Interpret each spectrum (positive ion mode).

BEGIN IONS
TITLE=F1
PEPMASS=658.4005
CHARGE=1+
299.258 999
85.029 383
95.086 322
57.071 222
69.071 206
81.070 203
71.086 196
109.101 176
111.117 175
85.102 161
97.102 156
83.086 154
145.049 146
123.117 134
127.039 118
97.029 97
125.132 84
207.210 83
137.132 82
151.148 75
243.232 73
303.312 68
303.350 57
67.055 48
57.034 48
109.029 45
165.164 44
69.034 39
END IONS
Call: Tentative composition C30H60NO14+. Retention time: 10.8 min.
Annotated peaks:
- m/z 299.258 C18H35O3+
- m/z 243.232 C15H31O2+
- m/z 207.210 C15H27+
- m/z 165.164 C12H21+
- m/z 151.148 C11H19+
- m/z 145.049 C6H9O4+
- m/z 137.132 C10H17+
- m/z 127.039 C6H7O3+
- m/z 125.132 C9H17+
- m/z 123.117 C9H15+
- m/z 111.117 C8H15+
- m/z 109.101 C8H13+
- m/z 109.029 C6H5O2+
- m/z 97.102 C7H13+
- m/z 97.029 C5H5O2+
- m/z 95.086 C7H11+
- m/z 85.102 C6H13+
- m/z 85.029 C4H5O2+
- m/z 83.086 C6H11+
- m/z 81.070 C6H9+
- m/z 71.086 C5H11+
- m/z 69.071 C5H9+
- m/z 67.055 C5H7+
- m/z 57.071 C4H9+
- m/z 57.034 C3H5O+

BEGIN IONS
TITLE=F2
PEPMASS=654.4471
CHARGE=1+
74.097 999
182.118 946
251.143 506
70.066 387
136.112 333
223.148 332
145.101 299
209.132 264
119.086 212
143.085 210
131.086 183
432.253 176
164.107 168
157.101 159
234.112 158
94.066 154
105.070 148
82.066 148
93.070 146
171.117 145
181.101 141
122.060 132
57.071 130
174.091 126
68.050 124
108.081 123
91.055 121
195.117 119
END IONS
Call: Formula candidates: C38H60N3O6+ (91% of fragment height). Low-mass fragments fit 171.117 C13H15+, 164.107 C10H14NO+, 157.101 C12H13+, 145.101 C11H13+, 143.085 C11H11+, 136.112 C9H14N+, 131.086 C10H11+, 122.060 C7H8NO+, 119.086 C9H11+, 108.081 C7H10N+, 105.070 C8H9+, 94.066 C6H8N+, 93.070 C7H9+, 91.055 C7H7+, 82.066 C5H8N+, 74.097 C4H12N+, 70.066 C4H8N+. Retention time: 10.8 min.

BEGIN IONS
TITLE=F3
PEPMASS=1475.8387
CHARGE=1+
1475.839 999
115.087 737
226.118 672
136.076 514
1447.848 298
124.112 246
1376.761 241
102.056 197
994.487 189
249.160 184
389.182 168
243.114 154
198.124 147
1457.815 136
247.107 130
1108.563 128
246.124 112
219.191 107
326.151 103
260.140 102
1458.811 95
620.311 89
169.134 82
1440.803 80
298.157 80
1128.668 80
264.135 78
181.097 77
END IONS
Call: Ion C74H115N12O19+, likely [M+H]+ of C74H114N12O19; structure open. Likely class: Peptidomimetics. Confidence 0.95. Retention time: 10.8 min.
Ranked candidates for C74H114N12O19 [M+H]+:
- SNA-60-367-17, CCC(C)C1N=C(O)C(Cc2ccc(O)cc2)N=C(O)C(CCC(N)=O)N=C(O)C2CCCN2C(=O)C(C(C)C)N=C(O)C(CCC(=O)O)N=C(O)C(C(C)O)N=C(O)C(NC(=O)C(CCCN)NC(=O)C(CCC(=O)O)NC(=O)CCCCCCCCCCCCC(C)C)Cc2ccc(cc2)OC1=O (0.19)
- SNA-60-367-18, CCCCCCCCCCCCCCCC(=O)NC(CCC(=O)O)C(=O)NC(CCCN)C(=O)NC1Cc2ccc(cc2)OC(=O)C(C(C)CC)N=C(O)C(Cc2ccc(O)cc2)N=C(O)C(CCC(N)=O)N=C(O)C2CCCN2C(=O)C(C(C)C)N=C(O)C(CCC(=O)O)N=C(O)C(C(C)O)N=C1O (0.16)
- something else (0.65)
Annotated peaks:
- m/z 1475.839 precursor
- m/z 1447.848 C73H115N12O18+ loss of CO
- m/z 1440.803 C74H110N11O18+ loss of H2O + NH3
- m/z 1376.761 C70H106N9O19+ loss of C4H9N3
- m/z 326.151 C18H20N3O3+
- m/z 298.157 C19H22O3+•
- m/z 264.135 C13H18N3O3+
- m/z 260.140 C14H18N3O2+
- m/z 249.160 C14H21N2O2+
- m/z 247.107 C11H13N5O2+•
- m/z 246.124 C13H16N3O2+
- m/z 243.114 C14H15N2O2+
- m/z 226.118 C10H16N3O3+
- m/z 198.124 C9H16N3O2+
- m/z 181.097 C9H13N2O2+
- m/z 169.134 C9H17N2O+
- m/z 136.076 C8H10NO+
- m/z 124.112 C8H14N+
- m/z 115.087 C5H11N2O+
- m/z 102.056 C4H8NO2+

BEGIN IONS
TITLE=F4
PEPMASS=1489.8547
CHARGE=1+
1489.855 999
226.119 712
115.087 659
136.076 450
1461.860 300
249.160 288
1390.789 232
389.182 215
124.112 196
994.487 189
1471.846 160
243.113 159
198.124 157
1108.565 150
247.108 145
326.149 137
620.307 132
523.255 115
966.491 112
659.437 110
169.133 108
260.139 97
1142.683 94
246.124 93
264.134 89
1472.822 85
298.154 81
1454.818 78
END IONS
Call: [M+H]+ of C75H116N12O19; a weak lead is SNA-60-367-23, CCC(C)C1NC(=O)C(Cc2ccc(O)cc2)NC(=O)C(CCC(N)=O)NC(=O)C2CCCN2C(=O)C(C(C)C)NC(=O)C(CCC(=O)O)NC(=O)C(C(C)O)NC(=O)C(NC(=O)C(CCCN)NC(=O)C(CCC(=O)O)NC(=O)CCCCCCCCCCCCCC(C)C)Cc2ccc(cc2)OC1=O or something close to it. Likely class: Peptidomimetics. Confidence 0.52. Retention time: 10.9 min.
Ranked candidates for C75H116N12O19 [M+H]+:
- SNA-60-367-23, CCC(C)C1NC(=O)C(Cc2ccc(O)cc2)NC(=O)C(CCC(N)=O)NC(=O)C2CCCN2C(=O)C(C(C)C)NC(=O)C(CCC(=O)O)NC(=O)C(C(C)O)NC(=O)C(NC(=O)C(CCCN)NC(=O)C(CCC(=O)O)NC(=O)CCCCCCCCCCCCCC(C)C)Cc2ccc(cc2)OC1=O (0.23)
- SNA-60-367-21, CCC(C)CCCCCCCCCCCCC(=O)NC(CCC(=O)O)C(=O)NC(CCCN)C(=O)NC1Cc2ccc(cc2)OC(=O)C(C(C)CC)NC(=O)C(Cc2ccc(O)cc2)NC(=O)C(CCC(N)=O)NC(=O)C2CCCN2C(=O)C(C(C)C)NC(=O)C(CCC(=O)O)NC(=O)C(C(C)O)NC1=O (0.15)
- something else (0.62)
Annotated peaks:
- m/z 1489.855 precursor
- m/z 1471.846 C75H115N12O18+ loss of H2O
- m/z 1461.860 C74H117N12O18+ loss of CO
- m/z 1454.818 C75H112N11O18+ loss of H2O + NH3
- m/z 1390.789 C70H108N11O18+ loss of C5H9NO
- m/z 326.149 C16H18N6O2+•
- m/z 298.154 C13H16N9+
- m/z 264.134 C13H18N3O3+
- m/z 260.139 C14H18N3O2+
- m/z 249.160 C14H21N2O2+
- m/z 247.108 C13H15N2O3+
- m/z 246.124 C13H16N3O2+
- m/z 243.113 C14H15N2O2+
- m/z 226.119 C10H16N3O3+
- m/z 198.124 C9H16N3O2+
- m/z 169.133 C9H17N2O+
- m/z 136.076 C8H10NO+
- m/z 124.112 C8H14N+
- m/z 115.087 C5H11N2O+

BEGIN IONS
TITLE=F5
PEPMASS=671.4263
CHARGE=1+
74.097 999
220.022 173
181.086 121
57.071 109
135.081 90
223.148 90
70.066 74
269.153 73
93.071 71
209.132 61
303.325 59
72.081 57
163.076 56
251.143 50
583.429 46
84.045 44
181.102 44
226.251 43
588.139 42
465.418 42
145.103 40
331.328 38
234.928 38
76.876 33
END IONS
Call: Low-mass fragments fit 135.081 C9H11O+, 93.071 C7H9+, 74.097 C4H12N+, 72.081 C4H10N+, 70.066 C4H8N+. Retention time: 11.0 min.

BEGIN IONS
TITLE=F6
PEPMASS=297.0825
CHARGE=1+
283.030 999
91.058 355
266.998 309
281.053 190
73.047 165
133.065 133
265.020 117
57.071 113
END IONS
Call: Probably not a sample metabolite as such: iron adduct ion, FeC10H25O4S+. Confidence 0.68. Retention time: 11.2 min.

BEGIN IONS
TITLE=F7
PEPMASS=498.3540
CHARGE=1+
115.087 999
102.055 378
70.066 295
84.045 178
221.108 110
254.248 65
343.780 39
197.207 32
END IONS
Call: Ion C26H48N3O6+, likely [M+H]+ of C26H47N3O6; structure open. Confidence 0.82. Retention time: 11.3 min.
Annotated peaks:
- m/z 254.248 C16H32NO+
- m/z 221.108 C15H13N2+
- m/z 115.087 C5H11N2O+
- m/z 102.055 C4H8NO2+
- m/z 84.045 C4H6NO+
- m/z 70.066 C4H8N+

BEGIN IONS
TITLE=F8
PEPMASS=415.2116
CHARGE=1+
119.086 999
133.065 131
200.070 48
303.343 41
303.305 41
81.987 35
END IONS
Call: Tentative composition C24H31O6+. Confidence 0.88. Retention time: 11.4 min.
Ranked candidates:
- Schizandrin, COc1cc2c(c(OC)c1OC)-c1c(cc(OC)c(OC)c1OC)CC(C)(O)C(C)C2 as [M+H-H2O]+ (0.30)
- Dimethyldibenzylidene sorbitol, Cc1ccc(C2OC3COC(c4ccc(C)c(C)c4)OC3C(C(O)CO)O2)cc1C as [M+H]+ (0.08)
- CCc1ccc(C2OC3COC(c4ccc(CC)cc4)OC3C(C(O)CO)O2)cc1 as [M+H]+ (0.06)
- something else (0.56)
Annotated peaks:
- m/z 133.065 C9H9O+
- m/z 119.086 C9H11+

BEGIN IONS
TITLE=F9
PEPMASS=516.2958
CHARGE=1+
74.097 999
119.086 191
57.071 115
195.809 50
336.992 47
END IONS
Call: Formula candidates: C29H42NO7+ (65% of fragment height). Assuming C29H42NO7+: assigned ions: 119.086 C9H11+, 74.097 C4H12N+, 57.071 C4H9+. Retention time: 11.4 min.

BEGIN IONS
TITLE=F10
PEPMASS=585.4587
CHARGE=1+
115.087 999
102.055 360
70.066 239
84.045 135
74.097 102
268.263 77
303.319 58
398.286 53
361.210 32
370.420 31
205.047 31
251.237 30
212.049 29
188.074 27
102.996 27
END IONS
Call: Formula candidates: C31H61N4O6+ (76% of fragment height). Low-mass fragments fit 115.087 C5H11N2O+, 102.055 C4H8NO2+, 84.045 C4H6NO+, 74.097 C4H12N+, 70.066 C4H8N+. Retention time: 11.5 min.

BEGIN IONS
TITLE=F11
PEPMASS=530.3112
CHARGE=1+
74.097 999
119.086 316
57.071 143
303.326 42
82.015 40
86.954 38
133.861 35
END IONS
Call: Formula candidates: C30H44NO7+ (57% of fragment height). Low-mass fragments fit 119.086 C9H11+, 74.097 C4H12N+. Retention time: 11.5 min.

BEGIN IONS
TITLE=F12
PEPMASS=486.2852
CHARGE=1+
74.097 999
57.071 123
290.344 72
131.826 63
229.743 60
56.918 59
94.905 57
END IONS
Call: Tentative composition C28H40NO6+. Confidence 0.51. Retention time: 11.6 min.
Annotated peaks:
- m/z 74.097 C4H12N+
- m/z 57.071 C4H9+

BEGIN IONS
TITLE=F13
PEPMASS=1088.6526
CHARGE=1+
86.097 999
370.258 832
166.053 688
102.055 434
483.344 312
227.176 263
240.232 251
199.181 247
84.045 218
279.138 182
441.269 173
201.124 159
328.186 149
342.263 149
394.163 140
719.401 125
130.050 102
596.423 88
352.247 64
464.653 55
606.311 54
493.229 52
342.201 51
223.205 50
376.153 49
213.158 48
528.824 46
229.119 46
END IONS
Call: Low-mass fragments fit 130.050 C5H8NO3+, 102.055 C4H8NO2+, 86.097 C5H12N+, 84.045 C4H6NO+. Retention time: 11.7 min.

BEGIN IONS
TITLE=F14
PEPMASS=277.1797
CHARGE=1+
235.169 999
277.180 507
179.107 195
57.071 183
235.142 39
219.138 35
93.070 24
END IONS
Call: [M+H]+ of C17H24O3; a weak lead is (2,6-ditert-butyl-4-formylphenyl) acetate, CC(=O)Oc1c(C(C)(C)C)cc(C=O)cc1C(C)(C)C or something close to it. Confidence 0.51. Retention time: 11.8 min.
Ranked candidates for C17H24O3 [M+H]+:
- (2,6-ditert-butyl-4-formylphenyl) acetate, CC(=O)Oc1c(C(C)(C)C)cc(C=O)cc1C(C)(C)C (0.38)
- (2,4-ditert-butyl-6-formylphenyl) acetate, CC(=O)Oc1c(C=O)cc(C(C)(C)C)cc1C(C)(C)C (0.05)
- (3,6-ditert-butyl-2-formylphenyl) acetate, CC(=O)Oc1c(C(C)(C)C)ccc(C(C)(C)C)c1C=O (0.03)
- CC(=O)OC=C1C=C(C(C)(C)C)C(=O)C(C(C)(C)C)=C1 (0.03)
- something else (0.51)
Annotated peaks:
- m/z 277.180 precursor
- m/z 235.169 C15H23O2+ loss of C2H2O
- m/z 179.107 C11H15O2+ loss of C6H10O
- m/z 57.071 C4H9+

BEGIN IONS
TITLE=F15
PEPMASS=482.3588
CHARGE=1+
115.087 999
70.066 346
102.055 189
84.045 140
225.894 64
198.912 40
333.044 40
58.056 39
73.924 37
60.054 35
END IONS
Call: Ion C26H48N3O5+, likely [M+H]+ of C26H47N3O5; structure open. Confidence 0.78. Retention time: 11.8 min.
Ranked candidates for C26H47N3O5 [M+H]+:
- CCCCCCCCCCCCCCCC(=O)NC(CCC(=O)O)C(=O)NC1CCCNC1=O (in silico) (0.13)
- something else (0.87)
Annotated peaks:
- m/z 115.087 C5H11N2O+
- m/z 102.055 C4H8NO2+
- m/z 84.045 C4H6NO+
- m/z 70.066 C4H8N+

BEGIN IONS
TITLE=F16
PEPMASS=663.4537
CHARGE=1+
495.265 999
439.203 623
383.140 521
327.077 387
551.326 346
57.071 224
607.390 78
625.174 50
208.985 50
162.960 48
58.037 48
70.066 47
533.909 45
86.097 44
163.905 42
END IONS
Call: Ion formula C42H64O4P+; adduct and structure open. Retention time: 11.8 min.

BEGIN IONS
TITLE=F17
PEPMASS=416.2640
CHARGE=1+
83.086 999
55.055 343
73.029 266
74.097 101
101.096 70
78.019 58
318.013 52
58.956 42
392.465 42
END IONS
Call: Ion C21H38NO7+, likely [M+NH4]+ of C21H34O7; structure open. Confidence 0.78. Retention time: 11.8 min.
Annotated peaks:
- m/z 101.096 C6H13O+
- m/z 83.086 C6H11+
- m/z 73.029 C3H5O2+
- m/z 55.055 C4H7+

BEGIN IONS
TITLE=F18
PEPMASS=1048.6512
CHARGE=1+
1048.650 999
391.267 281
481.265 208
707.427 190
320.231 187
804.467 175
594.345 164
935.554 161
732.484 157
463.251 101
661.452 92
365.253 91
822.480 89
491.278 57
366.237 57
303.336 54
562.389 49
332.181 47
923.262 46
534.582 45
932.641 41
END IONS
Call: [M+Na]+ of C51H91N7O14; a weak lead is CC(C)CCCCCCCC(O)CC(=O)NC(CCC(=O)O)C(=O)NC(CC(C)C)C(=O)NC(CC(C)C)C(=O)NC(C(=O)NC(CC(=O)O)C(=O)NC(CC(C)C)C(=O)NC(CC(C)C)C(=O)O)C(C)C or something close to it. Confidence 0.54. Retention time: 11.9 min.
Ranked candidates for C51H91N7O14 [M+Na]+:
- CC(C)CCCCCCCC(O)CC(=O)NC(CCC(=O)O)C(=O)NC(CC(C)C)C(=O)NC(CC(C)C)C(=O)NC(C(=O)NC(CC(=O)O)C(=O)NC(CC(C)C)C(=O)NC(CC(C)C)C(=O)O)C(C)C (0.54)
- something else (0.46)
Annotated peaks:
- m/z 1048.650 precursor
- m/z 822.480 C34H69N7NaO14+
- m/z 707.427 C39H60N2NaO8+
- m/z 391.267 C16H35N6O5+
- m/z 366.237 C17H33N3NaO4+
- m/z 332.181 C13H23N7NaO2+

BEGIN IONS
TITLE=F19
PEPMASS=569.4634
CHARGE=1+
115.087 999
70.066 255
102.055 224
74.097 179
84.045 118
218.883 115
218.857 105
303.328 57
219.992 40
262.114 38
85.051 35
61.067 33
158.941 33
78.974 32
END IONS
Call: Low-mass fragments fit 115.087 C5H11N2O+, 102.055 C4H8NO2+, 84.045 C4H6NO+, 74.097 C4H12N+. Retention time: 11.9 min.

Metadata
Organism or sample type: Bacillus subtilis and Botrytis cinerea
MS platform: Q Exactive HF
Study design: Native metabolomics of exometabolomes from Bacillus subtilis, Botrytis cinerea and their co-culture, probed with Bacillus extracellular matrix proteins. The design compares the co-culture with each monoculture to study antagonism.
Run details: treatment: co-culture; method: native metabolomics, Q Exactive HF
Dataset: 20220712- Native metabolomics
